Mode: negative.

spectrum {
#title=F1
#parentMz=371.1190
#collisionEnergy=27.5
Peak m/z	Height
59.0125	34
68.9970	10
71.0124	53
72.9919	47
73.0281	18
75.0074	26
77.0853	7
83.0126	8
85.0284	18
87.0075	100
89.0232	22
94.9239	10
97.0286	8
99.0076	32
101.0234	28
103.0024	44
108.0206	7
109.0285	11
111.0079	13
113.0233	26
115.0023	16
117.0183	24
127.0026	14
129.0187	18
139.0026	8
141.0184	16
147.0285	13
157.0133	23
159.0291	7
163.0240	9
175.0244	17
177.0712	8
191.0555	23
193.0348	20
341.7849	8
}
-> Precursor loses C6H12O6 to 191.0555. Low-mass fragments fit 108.0206 C4H2N3O-. Formula: undetermined. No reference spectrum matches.

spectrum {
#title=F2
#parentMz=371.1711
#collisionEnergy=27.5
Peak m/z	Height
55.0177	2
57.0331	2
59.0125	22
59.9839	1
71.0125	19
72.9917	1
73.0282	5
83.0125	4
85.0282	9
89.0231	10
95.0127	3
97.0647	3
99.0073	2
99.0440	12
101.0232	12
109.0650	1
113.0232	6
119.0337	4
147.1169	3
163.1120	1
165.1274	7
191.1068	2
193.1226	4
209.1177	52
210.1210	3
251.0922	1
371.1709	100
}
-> Tentative composition C18H27O8-. The call may need more than this one scan.

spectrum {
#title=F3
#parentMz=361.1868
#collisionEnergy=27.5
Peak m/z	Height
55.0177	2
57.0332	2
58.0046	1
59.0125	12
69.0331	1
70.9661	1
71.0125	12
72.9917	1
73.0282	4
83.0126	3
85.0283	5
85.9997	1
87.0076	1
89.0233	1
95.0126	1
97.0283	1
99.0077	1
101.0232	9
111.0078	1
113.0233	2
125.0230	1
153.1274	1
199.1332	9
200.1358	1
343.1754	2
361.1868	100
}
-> Precursor loses C6H10O5 to 199.1332. Formula candidates: C18H25N4O4- (score 0.40, explains 90%). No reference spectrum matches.

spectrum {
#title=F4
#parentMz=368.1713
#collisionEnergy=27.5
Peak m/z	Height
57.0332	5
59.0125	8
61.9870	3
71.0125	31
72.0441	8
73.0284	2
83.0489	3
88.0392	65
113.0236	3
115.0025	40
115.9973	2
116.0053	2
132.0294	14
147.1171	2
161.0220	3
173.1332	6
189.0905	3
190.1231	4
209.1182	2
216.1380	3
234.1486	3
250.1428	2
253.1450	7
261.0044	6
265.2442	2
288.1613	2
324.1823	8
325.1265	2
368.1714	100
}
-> Likely formula C18H27NO7 ([M-H]-, ion C18H26NO7-).

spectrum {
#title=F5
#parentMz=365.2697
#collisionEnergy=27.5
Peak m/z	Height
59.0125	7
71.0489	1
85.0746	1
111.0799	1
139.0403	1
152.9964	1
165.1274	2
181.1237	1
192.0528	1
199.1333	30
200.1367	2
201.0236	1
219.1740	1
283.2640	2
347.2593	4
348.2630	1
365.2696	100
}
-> Precursor loses H2O to 347.2593. Formula candidates: C22H37O4- (score 0.95, explains 46%). The first would be C22H38O4 as [M-H]-. Assuming C22H37O4-: assigned ions: 347.2593 C22H35O3-, 283.2640 C18H35O2-, 199.1333 C11H19O3-. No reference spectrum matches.

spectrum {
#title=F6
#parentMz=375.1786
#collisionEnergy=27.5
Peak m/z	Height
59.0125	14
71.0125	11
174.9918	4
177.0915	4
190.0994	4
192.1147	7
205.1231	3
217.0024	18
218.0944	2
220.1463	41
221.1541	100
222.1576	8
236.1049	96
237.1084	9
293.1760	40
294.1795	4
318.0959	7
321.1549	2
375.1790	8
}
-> Formula: undetermined. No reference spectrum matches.

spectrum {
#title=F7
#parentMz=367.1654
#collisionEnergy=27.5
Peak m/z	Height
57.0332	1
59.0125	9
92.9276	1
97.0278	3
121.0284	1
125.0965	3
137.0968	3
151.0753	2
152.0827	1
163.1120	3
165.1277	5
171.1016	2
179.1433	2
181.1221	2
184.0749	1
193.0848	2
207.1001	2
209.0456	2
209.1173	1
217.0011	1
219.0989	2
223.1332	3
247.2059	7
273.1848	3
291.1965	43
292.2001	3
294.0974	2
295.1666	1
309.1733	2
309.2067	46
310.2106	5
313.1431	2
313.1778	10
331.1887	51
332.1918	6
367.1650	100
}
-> Precursor loses HCl to 331.1887. Low-mass fragments fit 137.0968 C9H13O-. Formula: undetermined. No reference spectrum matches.

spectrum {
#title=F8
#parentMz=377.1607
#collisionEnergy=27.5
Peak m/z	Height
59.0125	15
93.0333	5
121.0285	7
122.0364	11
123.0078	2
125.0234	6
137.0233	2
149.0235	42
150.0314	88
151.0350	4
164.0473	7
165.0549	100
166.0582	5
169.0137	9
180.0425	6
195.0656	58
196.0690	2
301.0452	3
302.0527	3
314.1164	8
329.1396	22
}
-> Low-mass fragments fit 150.0314 C6H4N3O2-, 122.0364 C5H4N3O-. Formula: undetermined. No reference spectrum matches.

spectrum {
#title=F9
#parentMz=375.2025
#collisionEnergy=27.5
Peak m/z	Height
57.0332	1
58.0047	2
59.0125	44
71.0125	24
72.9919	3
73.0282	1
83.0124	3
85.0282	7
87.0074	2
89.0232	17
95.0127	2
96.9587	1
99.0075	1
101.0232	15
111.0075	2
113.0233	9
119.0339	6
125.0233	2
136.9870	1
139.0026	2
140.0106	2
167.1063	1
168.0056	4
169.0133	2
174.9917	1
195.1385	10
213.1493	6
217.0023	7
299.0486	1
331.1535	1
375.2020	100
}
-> Precursor loses C6H10O5 to 213.1493, C6H12O6 to 195.1385. Formula: undetermined. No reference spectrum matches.

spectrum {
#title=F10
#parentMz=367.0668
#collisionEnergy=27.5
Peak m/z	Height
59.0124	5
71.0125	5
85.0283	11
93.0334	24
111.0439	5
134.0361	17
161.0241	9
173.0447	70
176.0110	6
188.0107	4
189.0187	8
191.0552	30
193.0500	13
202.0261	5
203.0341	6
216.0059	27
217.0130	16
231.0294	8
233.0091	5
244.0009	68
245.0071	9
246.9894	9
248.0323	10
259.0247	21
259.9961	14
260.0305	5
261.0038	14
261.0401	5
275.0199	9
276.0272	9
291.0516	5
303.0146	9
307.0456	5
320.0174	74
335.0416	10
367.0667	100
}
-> Tentative composition C16H15O10-. Estimated probability 0.59.
Peaks:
- m/z 161.0241 C9H5O3-
- m/z 173.0447 C7H9O5-
- m/z 193.0500 C10H9O4-
- m/z 203.0341 C11H7O4-
- m/z 231.0294 C12H7O5-
- m/z 248.0323 C12H8O6-•
- m/z 259.0247 C13H7O6-
- m/z 261.0401 C13H9O6-
- m/z 275.0199 C13H7O7- (loss of C3H8O3)
- m/z 276.0272 C13H8O7-•
- m/z 291.0516 C14H11O7- (loss of C2H4O3)
- m/z 307.0456 C14H11O8- (loss of C2H4O2)
- m/z 320.0174 C14H8O9-•
- m/z 335.0416 C15H11O9- (loss of CH4O)
- m/z 367.0667 precursor

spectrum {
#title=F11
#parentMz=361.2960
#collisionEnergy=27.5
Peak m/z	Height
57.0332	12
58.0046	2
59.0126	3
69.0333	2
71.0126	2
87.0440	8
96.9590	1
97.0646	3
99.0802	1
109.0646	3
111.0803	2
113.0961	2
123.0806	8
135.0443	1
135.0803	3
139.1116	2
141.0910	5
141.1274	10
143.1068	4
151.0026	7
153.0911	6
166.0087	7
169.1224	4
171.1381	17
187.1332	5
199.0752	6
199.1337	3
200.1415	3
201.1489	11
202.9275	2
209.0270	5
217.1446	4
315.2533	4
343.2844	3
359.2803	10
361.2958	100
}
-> Tentative composition C20H41O5-.

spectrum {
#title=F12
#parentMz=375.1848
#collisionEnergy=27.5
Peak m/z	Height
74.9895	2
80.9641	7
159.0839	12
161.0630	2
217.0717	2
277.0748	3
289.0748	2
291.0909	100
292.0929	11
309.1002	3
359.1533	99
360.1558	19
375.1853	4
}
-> Formula candidates: C18H31O6S- (score 0.10, explains 47%). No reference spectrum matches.

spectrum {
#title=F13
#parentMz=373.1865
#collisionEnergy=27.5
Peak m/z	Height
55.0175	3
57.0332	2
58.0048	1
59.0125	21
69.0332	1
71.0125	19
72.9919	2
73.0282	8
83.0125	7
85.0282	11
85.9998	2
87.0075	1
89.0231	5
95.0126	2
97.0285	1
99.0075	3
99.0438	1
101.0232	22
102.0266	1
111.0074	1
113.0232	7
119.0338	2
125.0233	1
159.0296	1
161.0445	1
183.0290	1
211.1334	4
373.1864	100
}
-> Tentative composition C18H29O8-. The call may need more than this one scan.

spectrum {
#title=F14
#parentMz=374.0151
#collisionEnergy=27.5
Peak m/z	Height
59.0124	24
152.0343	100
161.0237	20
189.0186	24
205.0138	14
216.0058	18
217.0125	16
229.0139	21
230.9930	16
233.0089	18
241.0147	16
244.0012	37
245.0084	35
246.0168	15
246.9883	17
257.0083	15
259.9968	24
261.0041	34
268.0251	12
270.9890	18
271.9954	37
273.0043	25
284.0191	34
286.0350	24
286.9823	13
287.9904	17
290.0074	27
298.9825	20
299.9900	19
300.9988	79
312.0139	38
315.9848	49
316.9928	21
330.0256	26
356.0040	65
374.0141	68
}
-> Precursor loses H2O to 356.0040, CO2 to 330.0256, C2H5NO2 to 298.9825. Formula: undetermined. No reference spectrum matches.

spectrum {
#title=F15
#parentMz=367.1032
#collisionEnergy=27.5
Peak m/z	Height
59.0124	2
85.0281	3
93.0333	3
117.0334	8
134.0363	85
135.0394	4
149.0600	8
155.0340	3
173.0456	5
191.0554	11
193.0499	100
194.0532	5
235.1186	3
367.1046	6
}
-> Tentatively 3-O-Feruloylquinic acid, COc1cc(C=CC(=O)OC2CC(O)(C(=O)O)CC(O)C2O)ccc1O or a related isomer (C17H20O9, [M-H]-). The call may need more than this one scan. Estimated probability 0.53.
Ranked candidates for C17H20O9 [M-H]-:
- 3-O-Feruloylquinic acid, COc1cc(C=CC(=O)OC2CC(O)(C(=O)O)CC(O)C2O)ccc1O, p=24%
- 4-Feruloylquinic acid, COc1cc(C=CC(=O)OC2C(O)CC(O)(C(=O)O)CC2O)ccc1O, p=16%
- COc1ccc(C=CC(=O)OC2C(O)CC(O)(C(=O)O)CC2O)cc1O, p=8%
- COc1ccc(C=CC(=O)OC2CC(O)(C(=O)O)CC(O)C2O)cc1O, p=6%
- Methyl chlorogenate, COC(=O)C1(O)CC(O)C(O)C(OC(=O)C=Cc2ccc(O)c(O)c2)C1, p=5%
- not listed, p=41%
Peaks:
- m/z 149.0600 C9H9O2-
- m/z 173.0456 C7H9O5-
- m/z 191.0554 C7H11O6-
- m/z 193.0499 C10H9O4-
- m/z 367.1046 precursor

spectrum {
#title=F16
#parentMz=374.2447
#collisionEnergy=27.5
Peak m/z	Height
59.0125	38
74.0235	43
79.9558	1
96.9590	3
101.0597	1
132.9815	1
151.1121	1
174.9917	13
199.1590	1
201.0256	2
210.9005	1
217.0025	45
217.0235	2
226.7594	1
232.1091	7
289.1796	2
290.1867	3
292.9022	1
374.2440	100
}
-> Tentative composition C21H32N3O3-. The call may need more than this one scan.
